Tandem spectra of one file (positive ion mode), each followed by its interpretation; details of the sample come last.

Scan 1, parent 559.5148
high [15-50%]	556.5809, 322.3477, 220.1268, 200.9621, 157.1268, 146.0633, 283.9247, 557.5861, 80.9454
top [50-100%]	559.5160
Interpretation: Best ion formula, uncertain: C34H68N2NaO2+. This ion alone may not settle the call. RT 11.6 min.

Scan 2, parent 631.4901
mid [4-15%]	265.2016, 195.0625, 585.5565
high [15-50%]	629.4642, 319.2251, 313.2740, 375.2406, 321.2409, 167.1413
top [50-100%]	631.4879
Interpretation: Best ion formula, uncertain: C39H67O6+. This scan alone may not settle the call. RT 11.7 min.

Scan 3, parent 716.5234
mid [4-15%]	263.2403
high [15-50%]	576.5082, 184.0715, 239.2357 [C16H31O+], 111.1123, 578.5256, 109.1008 [C8H13+], 252.2630
top [50-100%]	575.5045 [C37H67O4+], 577.5187 [C37H69O4+]
Interpretation: Best ion formula, uncertain: C39H75NO8P+. Class: Glycerophospholipids. RT 11.7 min.

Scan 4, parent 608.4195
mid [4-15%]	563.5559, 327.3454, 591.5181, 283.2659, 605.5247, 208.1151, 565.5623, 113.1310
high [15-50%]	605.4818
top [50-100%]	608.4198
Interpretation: Best ion formula, uncertain: C38H55N3NaO2+. This ion alone may not settle the call. RT 11.8 min.

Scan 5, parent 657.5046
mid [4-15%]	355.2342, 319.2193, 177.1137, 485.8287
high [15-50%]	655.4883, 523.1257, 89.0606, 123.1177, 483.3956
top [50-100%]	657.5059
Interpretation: Best ion formula, uncertain: C39H70NaO6+. This ion alone may not settle the call. RT 11.8 min.

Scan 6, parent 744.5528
mid [4-15%]	97.1025, 164.0103 [C4H7NO4P+], 111.1144
high [15-50%]	601.5184 [C39H69O4+], 603.5377 [C39H71O4+], 604.5435 [C35H75NO4P+], 195.0037 [C5H8O6P+], 264.2696 [C18H34N+], 741.5139
top [50-100%]	184.0715
Interpretation: Best ion formula, uncertain: C41H79NO8P+. Class: Glycerophospholipids. RT 12.0 min.

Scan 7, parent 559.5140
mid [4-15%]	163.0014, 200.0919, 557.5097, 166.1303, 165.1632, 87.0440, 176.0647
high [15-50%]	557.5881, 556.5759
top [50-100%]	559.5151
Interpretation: Small ions: 165.1632 C12H21+, 87.0440 C4H7O2+. RT 12.2 min.

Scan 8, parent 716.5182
high [15-50%]	184.0761, 576.5086 [C33H71NO4P+], 165.1636 [C12H21+], 120.9626, 657.5023, 120.9320, 307.2808, 282.2814
top [50-100%]	575.4996 [C37H67O4+], 577.5164 [C37H69O4+]
Interpretation: Best ion formula, uncertain: C39H75NO8P+. Class: Glycerophospholipids. RT 12.3 min.

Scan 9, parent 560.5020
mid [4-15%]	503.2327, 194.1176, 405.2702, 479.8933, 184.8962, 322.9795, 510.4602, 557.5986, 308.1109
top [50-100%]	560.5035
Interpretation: The ion is C34H67NNaO3+. This ion alone may not settle the call. RT 12.5 min.

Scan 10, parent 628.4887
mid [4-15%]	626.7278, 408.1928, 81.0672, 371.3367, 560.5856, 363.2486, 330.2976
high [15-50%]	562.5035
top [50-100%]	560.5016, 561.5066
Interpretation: Unknown. RT 12.5 min.

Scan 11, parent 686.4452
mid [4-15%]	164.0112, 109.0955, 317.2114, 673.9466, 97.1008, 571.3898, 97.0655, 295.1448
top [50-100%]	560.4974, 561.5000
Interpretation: Small ions: 97.1008 C7H13+, 97.0655 C6H9O+. RT 12.6 min.

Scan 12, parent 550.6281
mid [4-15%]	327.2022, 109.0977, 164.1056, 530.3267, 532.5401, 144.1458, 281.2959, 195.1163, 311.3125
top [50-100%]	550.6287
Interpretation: Best ion formula, uncertain: C38H80N+. RT 12.7 min.

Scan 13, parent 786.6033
mid [4-15%]	185.0701, 783.5739, 786.6036 [C44H85NO8P+ (precursor)], 561.5089, 745.4742, 599.4987, 724.4861
high [15-50%]	560.5074, 146.9829 [C4H4O4P+]
top [50-100%]	184.0752
Interpretation: Best ion formula, uncertain: C44H85NO8P+. RT 12.7 min.

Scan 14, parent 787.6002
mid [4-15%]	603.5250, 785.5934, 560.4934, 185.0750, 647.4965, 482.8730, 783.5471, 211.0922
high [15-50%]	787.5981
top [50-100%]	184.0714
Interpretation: Best ion formula, uncertain: C44H85NO8P+. What was isolated is the M+1 isotope of that ion. RT 12.7 min.

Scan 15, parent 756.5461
mid [4-15%]	578.5082, 216.9252, 185.0764, 573.4997, 695.5010 [C40H72O7P+ loss of C2H7NO], 86.0985, 475.3414 [C29H47O5+], 449.3478
high [15-50%]	146.9821
top [50-100%]	184.0711
Interpretation: A weak lead: PC 34:3, C42H78NO8P, [M+H]+. This scan alone may not settle the call. RT 12.7 min.

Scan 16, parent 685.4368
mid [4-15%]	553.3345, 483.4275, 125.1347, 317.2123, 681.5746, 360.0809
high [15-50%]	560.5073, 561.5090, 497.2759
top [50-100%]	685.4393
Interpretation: The ion is C42H63NaO4P+. This ion alone may not settle the call. RT 12.9 min.

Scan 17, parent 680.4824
high [15-50%]	607.3887 [C38H56O4P+ loss of C4H11N], 495.2696, 663.4532 [C42H64O4P+ loss of NH3], 552.3305, 678.4219, 383.1820, 608.3931, 496.2787, 677.4075
top [50-100%]	551.3293 [C34H48O4P+]
Interpretation: [M+NH4]+ of C42H63O4P, probably Tris(2,4-di-tert-butylphenyl)phosphate, CC(C)(C)c1ccc(OP(=O)(Oc2ccc(C(C)(C)C)cc2C(C)(C)C)Oc2ccc(C(C)(C)C)cc2C(C)(C)C)c(C(C)(C)C)c1. Class: Organic phosphoric acids and derivatives. This scan alone may not settle the call. RT 12.9 min.
Chance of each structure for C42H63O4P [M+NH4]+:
Tris(2,4-di-tert-butylphenyl)phosphate, CC(C)(C)c1ccc(OP(=O)(Oc2ccc(C(C)(C)C)cc2C(C)(C)C)Oc2ccc(C(C)(C)C)cc2C(C)(C)C)c(C(C)(C)C)c1 75%
other 25%

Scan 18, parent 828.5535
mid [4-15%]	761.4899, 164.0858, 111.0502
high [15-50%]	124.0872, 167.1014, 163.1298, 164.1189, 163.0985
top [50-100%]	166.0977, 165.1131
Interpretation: A weak lead: PC 38:6, C46H80NO8P, [M+Na]+. This ion alone may not settle the call. RT 12.9 min.

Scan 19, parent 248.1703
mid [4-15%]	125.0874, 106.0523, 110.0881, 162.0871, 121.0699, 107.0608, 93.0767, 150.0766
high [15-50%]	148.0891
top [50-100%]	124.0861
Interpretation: Best ion formula, uncertain: C12H19N6+. What was isolated is the M+1 isotope of that ion. RT 13.1 min.

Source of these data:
Study organism: Homo sapiens
Mass spectrometer: maXis
Preparation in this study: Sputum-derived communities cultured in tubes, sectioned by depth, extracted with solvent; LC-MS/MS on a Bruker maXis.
Sample: treatment: untreated; material: sputum culture section
Study: 3D WinCF Tubes
Repository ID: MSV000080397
